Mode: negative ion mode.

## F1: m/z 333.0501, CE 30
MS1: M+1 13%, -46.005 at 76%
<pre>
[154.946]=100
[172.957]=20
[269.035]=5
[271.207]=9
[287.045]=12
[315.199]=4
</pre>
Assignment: Reads as inorganic or metal-containing ion. tR 11.7 min.

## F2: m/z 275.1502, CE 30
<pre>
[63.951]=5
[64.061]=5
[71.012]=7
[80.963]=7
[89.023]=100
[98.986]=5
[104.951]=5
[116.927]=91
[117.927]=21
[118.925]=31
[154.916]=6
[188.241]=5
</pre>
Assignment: Low-mass fragments fit 89.023 C3H5O3-, 71.012 C3H3O2-. tR 11.7 min.

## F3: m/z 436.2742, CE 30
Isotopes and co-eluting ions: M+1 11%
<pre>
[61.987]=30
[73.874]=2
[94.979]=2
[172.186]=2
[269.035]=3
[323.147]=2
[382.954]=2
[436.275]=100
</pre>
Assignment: Formula candidates: C21H42NO6S- 0.10. tR 11.7 min.

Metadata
Organism: Mus musculus
Instrument: Thermo Q Exactive Orbitrap
This injection: method: negative mode; treatment: unilateral ischemia-reperfusion (UIR); time: day 21 after surgery; strain: C57BL/6; material: kidney; surgery: UIR
Dataset: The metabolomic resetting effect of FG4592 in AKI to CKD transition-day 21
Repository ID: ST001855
